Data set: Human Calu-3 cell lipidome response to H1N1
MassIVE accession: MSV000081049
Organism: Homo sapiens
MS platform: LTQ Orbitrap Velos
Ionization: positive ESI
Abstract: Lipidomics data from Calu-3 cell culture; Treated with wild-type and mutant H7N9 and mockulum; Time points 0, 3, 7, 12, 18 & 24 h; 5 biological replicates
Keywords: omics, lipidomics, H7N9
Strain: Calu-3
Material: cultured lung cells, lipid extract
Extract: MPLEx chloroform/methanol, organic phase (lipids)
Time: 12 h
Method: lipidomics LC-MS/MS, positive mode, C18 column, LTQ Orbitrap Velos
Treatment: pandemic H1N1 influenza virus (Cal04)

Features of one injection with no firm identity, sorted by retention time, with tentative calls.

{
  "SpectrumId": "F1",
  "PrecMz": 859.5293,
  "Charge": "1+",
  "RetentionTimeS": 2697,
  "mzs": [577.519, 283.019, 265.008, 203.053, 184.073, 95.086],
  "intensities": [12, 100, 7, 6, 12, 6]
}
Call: Fragments: 283.019 C6H13NaO9P+, 265.008 C6H11NaO8P+. Likely formula C43H81O13P ([M+Na]+, ion C43H81NaO13P+). Class: Glycerophospholipids.

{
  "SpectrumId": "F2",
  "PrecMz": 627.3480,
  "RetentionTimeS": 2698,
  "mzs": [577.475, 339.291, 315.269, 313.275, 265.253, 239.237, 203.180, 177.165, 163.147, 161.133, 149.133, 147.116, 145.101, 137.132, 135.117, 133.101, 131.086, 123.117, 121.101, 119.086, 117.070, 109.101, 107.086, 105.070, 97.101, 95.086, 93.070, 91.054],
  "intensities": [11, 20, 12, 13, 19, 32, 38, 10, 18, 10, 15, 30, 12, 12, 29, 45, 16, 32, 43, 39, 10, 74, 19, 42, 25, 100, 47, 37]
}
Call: Candidate ion formulas, none certain: C43H47O4+ (100% of fragment height). By mass alone: 133.101 C10H13+, 121.101 C9H13+, 119.086 C9H11+, 109.101 C8H13+, 105.070 C8H9+, 95.086 C7H11+, 93.070 C7H9+, 91.054 C7H7+. Commonly read as 91.054 (benzyl or tropylium), though other structures fit.

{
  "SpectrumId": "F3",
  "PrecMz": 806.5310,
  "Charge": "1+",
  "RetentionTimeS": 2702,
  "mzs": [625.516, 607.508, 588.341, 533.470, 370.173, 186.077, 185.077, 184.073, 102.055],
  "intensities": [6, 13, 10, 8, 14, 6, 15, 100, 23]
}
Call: Assigned ions: 184.073 C5H15NO4P+, 102.055 C4H8NO2+. Tentative composition C45H77NO9P+.

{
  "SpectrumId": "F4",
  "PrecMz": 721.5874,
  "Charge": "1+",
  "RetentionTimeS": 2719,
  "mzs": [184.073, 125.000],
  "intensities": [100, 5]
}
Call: Fragments: 184.073 C5H15NO4P+, 125.000 C2H6O4P+. Likely formula C39H81N2O7P ([M+H]+, ion C39H82N2O7P+).

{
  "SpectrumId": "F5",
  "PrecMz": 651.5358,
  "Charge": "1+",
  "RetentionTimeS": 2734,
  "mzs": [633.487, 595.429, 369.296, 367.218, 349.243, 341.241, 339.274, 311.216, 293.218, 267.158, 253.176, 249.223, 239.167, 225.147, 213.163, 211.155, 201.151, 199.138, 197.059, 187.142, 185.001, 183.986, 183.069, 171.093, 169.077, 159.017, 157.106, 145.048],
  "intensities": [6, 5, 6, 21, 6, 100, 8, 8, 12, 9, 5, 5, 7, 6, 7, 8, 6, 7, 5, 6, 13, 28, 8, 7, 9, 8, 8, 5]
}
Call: The ion is C43H71O4+. This scan alone may not settle the call. Much of the strong signal is not assigned to this ion.

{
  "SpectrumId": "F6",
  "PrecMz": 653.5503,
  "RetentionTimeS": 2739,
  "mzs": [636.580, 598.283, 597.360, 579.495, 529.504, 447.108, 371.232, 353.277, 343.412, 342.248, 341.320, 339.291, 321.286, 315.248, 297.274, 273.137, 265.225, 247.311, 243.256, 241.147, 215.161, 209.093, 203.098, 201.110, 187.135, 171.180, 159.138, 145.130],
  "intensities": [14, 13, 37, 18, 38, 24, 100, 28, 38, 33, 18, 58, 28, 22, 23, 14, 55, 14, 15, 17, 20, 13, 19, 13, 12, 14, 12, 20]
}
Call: The ion is C43H73O4+. This scan alone may not settle the call. Much of the strong signal is not assigned to this ion.

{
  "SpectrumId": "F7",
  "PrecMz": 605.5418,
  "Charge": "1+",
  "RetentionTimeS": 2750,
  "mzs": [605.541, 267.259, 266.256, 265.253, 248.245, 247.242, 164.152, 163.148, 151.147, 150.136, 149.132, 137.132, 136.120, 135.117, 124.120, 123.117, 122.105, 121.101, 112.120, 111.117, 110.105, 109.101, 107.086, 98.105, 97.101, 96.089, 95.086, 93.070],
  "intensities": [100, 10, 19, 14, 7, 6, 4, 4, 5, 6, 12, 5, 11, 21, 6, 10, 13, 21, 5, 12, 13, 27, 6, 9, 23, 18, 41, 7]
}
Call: By mass alone: 149.132 C11H17+, 135.117 C10H15+, 123.117 C9H15+, 121.101 C9H13+, 111.117 C8H15+, 109.101 C8H13+, 97.101 C7H13+, 95.086 C7H11+.

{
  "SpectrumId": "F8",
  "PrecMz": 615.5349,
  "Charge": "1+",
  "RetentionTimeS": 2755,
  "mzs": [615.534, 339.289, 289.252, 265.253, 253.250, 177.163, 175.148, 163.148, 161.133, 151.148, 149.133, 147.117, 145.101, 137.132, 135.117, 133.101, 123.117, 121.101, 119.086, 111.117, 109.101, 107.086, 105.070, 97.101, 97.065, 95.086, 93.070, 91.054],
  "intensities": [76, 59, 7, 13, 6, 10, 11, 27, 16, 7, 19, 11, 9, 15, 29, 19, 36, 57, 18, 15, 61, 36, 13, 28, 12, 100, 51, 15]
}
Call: Peaks explained: 339.289 C21H39O3+, 123.117 C9H15+, 121.101 C9H13+, 109.101 C8H13+, 95.086 C7H11+, 93.070 C7H9+. Likely formula C40H72O5 ([M+H-H2O]+, ion C40H71O4+).

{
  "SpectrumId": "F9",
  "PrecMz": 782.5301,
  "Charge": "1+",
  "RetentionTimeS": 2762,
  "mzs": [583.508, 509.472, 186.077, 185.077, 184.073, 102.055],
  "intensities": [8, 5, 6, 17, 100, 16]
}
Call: Peaks explained: 583.508 C39H67O3+, 184.073 C5H15NO4P+, 102.055 C4H8NO2+. Tentative composition C43H77NO9P+.

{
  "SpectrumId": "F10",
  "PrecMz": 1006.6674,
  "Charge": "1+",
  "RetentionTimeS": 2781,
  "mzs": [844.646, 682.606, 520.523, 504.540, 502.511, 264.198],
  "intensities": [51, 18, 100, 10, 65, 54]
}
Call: Tentative composition C52H96NO17+. This scan alone may not settle the call.

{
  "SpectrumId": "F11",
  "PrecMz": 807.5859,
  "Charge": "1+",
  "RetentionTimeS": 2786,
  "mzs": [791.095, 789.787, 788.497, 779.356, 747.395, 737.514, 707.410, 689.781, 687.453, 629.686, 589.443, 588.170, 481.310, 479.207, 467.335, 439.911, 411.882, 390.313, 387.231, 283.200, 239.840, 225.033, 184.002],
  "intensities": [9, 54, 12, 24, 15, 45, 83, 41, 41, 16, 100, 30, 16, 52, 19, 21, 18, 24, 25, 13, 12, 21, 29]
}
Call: Tentative composition C42H84N2O10P+. This scan alone may not settle the call.

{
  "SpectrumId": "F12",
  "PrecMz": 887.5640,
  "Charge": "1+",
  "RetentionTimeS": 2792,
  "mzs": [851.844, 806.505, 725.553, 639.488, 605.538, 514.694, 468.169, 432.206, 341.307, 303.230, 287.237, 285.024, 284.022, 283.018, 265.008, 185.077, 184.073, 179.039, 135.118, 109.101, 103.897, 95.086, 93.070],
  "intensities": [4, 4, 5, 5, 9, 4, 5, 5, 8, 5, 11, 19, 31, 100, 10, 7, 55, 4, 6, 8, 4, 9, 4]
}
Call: By mass alone: 109.101 C8H13+, 95.086 C7H11+.

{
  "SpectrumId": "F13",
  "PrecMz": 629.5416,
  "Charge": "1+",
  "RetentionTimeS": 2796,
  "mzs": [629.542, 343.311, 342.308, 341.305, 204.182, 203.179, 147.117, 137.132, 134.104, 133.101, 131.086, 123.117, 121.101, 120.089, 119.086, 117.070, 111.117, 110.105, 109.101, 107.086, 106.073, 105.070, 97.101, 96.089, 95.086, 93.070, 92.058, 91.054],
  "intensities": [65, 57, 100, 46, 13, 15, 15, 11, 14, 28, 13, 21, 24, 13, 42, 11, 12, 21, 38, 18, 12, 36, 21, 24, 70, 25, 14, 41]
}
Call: By mass alone: 133.101 C10H13+, 121.101 C9H13+, 119.086 C9H11+, 109.101 C8H13+, 105.070 C8H9+, 95.086 C7H11+, 93.070 C7H9+, 91.054 C7H7+. Commonly read as 91.054 (benzyl or tropylium), though other structures fit.

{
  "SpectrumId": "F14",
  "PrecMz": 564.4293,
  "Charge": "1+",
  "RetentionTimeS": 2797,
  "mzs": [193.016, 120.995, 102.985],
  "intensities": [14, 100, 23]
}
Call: Main product ions: 120.995 C3H5O3S+, 102.985 C3H3O2S+. Likely formula C30H58O6S ([M+NH4]+, ion C30H62NO6S+).
Possible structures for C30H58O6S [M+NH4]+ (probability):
- Propanoic acid, 3,3'-sulfonylbis-, didodecyl ester, CCCCCCCCCCCCOC(=O)CCS(=O)(=O)CCC(=O)OCCCCCCCCCCCC (0.46)
- none of these (0.54)

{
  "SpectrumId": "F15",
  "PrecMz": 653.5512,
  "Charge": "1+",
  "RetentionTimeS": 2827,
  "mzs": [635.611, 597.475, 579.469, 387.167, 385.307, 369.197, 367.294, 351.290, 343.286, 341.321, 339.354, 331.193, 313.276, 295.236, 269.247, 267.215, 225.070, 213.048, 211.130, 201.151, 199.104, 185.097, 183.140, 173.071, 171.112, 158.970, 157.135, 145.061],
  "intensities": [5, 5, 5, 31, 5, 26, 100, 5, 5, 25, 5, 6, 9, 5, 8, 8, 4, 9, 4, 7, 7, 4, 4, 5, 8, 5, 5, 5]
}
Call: The ion is C43H73O4+. This scan alone may not settle the call. Much of the strong signal is not assigned to this ion.

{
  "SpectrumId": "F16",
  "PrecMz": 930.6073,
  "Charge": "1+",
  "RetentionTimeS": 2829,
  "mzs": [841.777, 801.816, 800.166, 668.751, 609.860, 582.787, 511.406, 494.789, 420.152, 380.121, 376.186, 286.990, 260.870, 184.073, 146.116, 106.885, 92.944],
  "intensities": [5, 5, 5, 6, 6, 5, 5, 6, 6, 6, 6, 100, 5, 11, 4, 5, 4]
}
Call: A weak lead: PI 40:5, C49H85O13P, [M+NH4]+. This scan alone may not settle the call.

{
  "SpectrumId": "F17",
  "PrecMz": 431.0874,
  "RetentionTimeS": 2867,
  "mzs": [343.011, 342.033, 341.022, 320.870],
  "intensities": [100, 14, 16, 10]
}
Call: Reads as inorganic or metal-containing ion. This scan alone may not settle the call.

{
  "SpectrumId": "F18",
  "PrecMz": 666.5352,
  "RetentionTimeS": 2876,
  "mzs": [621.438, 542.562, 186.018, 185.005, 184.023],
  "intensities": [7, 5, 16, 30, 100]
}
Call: Tentative composition C36H75NO7P+. What was isolated is the M+2 isotope of that ion.

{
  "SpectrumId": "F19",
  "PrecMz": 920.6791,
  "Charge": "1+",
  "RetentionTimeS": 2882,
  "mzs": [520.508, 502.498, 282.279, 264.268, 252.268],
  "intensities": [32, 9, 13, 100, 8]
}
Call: Fragment formulas: 520.508 C34H66NO2+, 264.268 C18H34N+. Likely formula C48H90N2O13 ([M+NH4]+, ion C48H94N3O13+).
Possible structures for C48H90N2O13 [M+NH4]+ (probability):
- CCCCCCCCCCCCCC=CC(O)C(COC1OC(CO)C(OC2OC(CO)C(O)C(O)C2NC(C)=O)C(O)C1O)NC(=O)CCCCCCCCCCCCCCC (in silico) (0.09)
- CCCCCCCCCCCCCC=CC(O)C(COC1OC(CO)C(OC2OC(CO)C(O)C(O)C2O)C(O)C1NC(C)=O)NC(=O)CCCCCCCCCCCCCCC (0.03)
- none of these (0.88)
